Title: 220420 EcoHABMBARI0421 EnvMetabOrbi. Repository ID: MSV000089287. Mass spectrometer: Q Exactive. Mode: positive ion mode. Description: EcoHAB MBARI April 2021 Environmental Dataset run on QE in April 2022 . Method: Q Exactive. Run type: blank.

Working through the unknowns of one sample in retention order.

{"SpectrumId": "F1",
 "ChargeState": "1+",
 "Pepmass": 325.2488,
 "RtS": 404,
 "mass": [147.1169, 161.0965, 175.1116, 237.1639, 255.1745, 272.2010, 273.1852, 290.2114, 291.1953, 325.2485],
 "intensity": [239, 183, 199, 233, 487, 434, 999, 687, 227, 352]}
Candidate ion formulas, none certain: C18H33N2O3+ 0.69. The first would be C18H32N2O3 as [M+H]+. If C18H33N2O3+: main product ions: 290.2114 C18H28NO2+, 272.2010 C18H26NO+, 175.1116 C12H15O+, 161.0965 C11H13O+, 147.1169 C11H15+. Neutral losses: H2O + NH3 to 290.2114.

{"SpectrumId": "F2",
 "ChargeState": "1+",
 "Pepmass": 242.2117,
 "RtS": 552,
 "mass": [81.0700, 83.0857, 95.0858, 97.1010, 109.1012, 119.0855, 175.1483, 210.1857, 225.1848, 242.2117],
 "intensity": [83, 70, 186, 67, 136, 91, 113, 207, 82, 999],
 "assignment": ["C6H9+", "C6H11+", "C7H11+", "C7H13+", "C8H13+", "C9H11+", "C13H19+", "C13H24NO+", "C14H25O2+", "C14H28NO2+ (precursor)"]}
[M+H]+ of C14H27NO2; a weak lead is methyl (Z)-13-aminotridec-8-enoate, COC(=O)CCCCCCC=CCCCCN or something close to it.
Possible structures for C14H27NO2 [M+H]+ (probability): methyl (Z)-13-aminotridec-8-enoate, COC(=O)CCCCCCC=CCCCCN 0.52; something else 0.48

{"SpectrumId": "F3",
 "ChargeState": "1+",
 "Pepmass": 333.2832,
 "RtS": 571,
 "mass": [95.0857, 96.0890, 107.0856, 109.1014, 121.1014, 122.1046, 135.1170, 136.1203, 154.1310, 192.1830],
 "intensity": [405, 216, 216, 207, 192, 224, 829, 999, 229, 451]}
By mass alone: 121.1014 C9H13+, 109.1014 C8H13+, 107.0856 C8H11+, 95.0857 C7H11+.

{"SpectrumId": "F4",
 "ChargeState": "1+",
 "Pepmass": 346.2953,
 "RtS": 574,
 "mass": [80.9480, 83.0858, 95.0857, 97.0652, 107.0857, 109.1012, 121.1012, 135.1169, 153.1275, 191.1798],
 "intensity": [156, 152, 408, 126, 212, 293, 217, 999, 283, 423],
 "assignment": ["", "C6H11+", "C7H11+", "C6H9O+", "C8H11+", "C8H13+", "C9H13+", "C10H15+", "C10H17O+", ""]}
C19H40NO4+; most likely C19H36O4 as [M+NH4]+. No structure assigned.

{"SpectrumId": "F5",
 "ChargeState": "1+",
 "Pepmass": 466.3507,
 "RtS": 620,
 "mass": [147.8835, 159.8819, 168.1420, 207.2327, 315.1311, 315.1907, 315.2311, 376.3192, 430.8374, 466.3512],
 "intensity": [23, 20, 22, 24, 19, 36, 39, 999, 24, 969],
 "assignment": ["", "", "", "", "", "", "", "C22H43NNaO2+", "", "C25H49NNaO5+ (precursor)"]}
Best ion formula, uncertain: C25H49NNaO5+.

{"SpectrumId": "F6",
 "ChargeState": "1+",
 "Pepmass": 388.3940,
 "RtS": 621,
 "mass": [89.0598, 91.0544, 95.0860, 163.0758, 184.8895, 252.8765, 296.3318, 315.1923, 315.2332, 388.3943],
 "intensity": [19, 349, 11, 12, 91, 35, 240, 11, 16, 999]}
Candidate ion formulas, none certain: C27H50N+ 0.74. If C27H50N+: peaks explained: 296.3318 C20H42N+, 91.0544 C7H7+.

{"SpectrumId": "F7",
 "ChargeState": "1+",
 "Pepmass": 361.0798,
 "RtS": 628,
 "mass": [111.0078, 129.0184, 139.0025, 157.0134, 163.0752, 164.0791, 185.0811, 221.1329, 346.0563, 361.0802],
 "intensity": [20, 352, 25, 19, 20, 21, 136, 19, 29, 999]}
Candidate ion formulas, none certain: C13H18N2O8P+ 0.82. The first would be C13H17N2O8P as [M+H]+. If C13H18N2O8P+: fragments: 185.0811 C9H13O4+, 163.0752 C10H11O2+, 157.0134 C6H5O5+, 129.0184 C5H5O4+, 111.0078 C5H3O3+.

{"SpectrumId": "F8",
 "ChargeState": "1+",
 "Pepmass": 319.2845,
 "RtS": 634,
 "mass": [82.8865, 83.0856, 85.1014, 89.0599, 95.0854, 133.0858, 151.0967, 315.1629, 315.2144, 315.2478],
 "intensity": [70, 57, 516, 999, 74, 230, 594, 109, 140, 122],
 "assignment": ["", "C6H11+", "C6H13+", "", "C7H11+", "", "C6H15O4+", "", "", ""]}
Likely Triethylene Glycol Monododecyl Ether, CCCCCCCCCCCCOCCOCCOCCO or a close isomer (C18H38O4, [M+H]+). Likely class: Organooxygen compounds.
Possible structures for C18H38O4 [M+H]+ (probability): Triethylene Glycol Monododecyl Ether, CCCCCCCCCCCCOCCOCCOCCO 0.78; something else 0.22

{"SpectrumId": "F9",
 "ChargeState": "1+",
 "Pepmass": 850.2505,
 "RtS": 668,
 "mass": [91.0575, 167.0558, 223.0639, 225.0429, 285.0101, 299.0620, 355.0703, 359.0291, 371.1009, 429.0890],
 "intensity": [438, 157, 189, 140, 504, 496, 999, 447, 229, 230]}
Reads as siloxane background ion.

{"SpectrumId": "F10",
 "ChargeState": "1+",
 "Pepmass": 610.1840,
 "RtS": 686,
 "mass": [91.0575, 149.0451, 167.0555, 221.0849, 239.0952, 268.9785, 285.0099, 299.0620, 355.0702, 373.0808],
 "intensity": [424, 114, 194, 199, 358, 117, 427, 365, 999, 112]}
Reads as siloxane background ion.

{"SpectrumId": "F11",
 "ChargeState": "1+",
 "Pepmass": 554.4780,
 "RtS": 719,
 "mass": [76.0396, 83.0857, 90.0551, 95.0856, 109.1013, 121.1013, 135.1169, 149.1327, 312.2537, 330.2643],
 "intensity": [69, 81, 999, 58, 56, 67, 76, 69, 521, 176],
 "assignment": ["C2H6NO2+", "C6H11+", "C3H8NO2+", "C7H11+", "C8H13+", "C9H13+", "C10H15+", "C11H17+", "C18H34NO3+", "C18H36NO4+"]}
Best ion formula, uncertain: C33H64NO5+. This spectrum alone may not be enough to confirm it.

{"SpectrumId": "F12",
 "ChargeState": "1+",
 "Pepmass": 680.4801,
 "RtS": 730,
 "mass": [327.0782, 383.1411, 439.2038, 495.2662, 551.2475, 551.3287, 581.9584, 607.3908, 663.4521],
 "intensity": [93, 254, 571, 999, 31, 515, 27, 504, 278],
 "assignment": ["C18H16O4P+", "C22H24O4P+", "C26H32O4P+", "C30H40O4P+", "", "C34H48O4P+", "", "C38H56O4P+", ""]}
[M+NH4]+ of C42H63O4P, probably Tris(2,4-di-tert-butylphenyl)phosphate, CC(C)(C)c1ccc(OP(=O)(Oc2ccc(C(C)(C)C)cc2C(C)(C)C)Oc2ccc(C(C)(C)C)cc2C(C)(C)C)c(C(C)(C)C)c1.
Possible structures for C42H63O4P [M+NH4]+ (probability): Tris(2,4-di-tert-butylphenyl)phosphate, CC(C)(C)c1ccc(OP(=O)(Oc2ccc(C(C)(C)C)cc2C(C)(C)C)Oc2ccc(C(C)(C)C)cc2C(C)(C)C)c(C(C)(C)C)c1 0.84; something else 0.16

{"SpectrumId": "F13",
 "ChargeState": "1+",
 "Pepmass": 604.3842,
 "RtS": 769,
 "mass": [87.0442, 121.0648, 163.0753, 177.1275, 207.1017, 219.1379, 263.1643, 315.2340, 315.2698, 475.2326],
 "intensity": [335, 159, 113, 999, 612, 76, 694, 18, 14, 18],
 "assignment": ["C4H7O2+", "C8H9O+", "C10H11O2+", "C12H17O+", "C12H15O3+", "C14H19O2+", "C16H23O3+", "", "", ""]}
[M+NH4]+ of C34H50O8, probably Cc1cc(CCC(=O)OCCOCCOCCOC(=O)CCc2cc(C)c(O)c(C(C)(C)C)c2)cc(C(C)(C)C)c1O. Likely class: Benzene and substituted derivatives.
Possible structures for C34H50O8 [M+NH4]+ (probability): Cc1cc(CCC(=O)OCCOCCOCCOC(=O)CCc2cc(C)c(O)c(C(C)(C)C)c2)cc(C(C)(C)C)c1O 0.85; something else 0.15

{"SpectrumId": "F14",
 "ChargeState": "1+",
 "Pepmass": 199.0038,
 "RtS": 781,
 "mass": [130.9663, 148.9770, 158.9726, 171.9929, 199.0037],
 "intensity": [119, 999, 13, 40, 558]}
Reads as inorganic or metal-containing ion.

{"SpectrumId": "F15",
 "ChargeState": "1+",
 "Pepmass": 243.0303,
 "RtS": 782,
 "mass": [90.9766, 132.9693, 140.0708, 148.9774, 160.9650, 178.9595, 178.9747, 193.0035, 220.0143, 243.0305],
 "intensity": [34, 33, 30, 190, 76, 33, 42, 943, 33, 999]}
Reads as metal adduct ion.

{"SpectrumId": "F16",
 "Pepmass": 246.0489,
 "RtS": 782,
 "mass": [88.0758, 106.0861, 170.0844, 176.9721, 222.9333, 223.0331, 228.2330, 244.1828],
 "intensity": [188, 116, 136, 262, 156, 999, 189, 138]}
Reads as metal adduct ion.
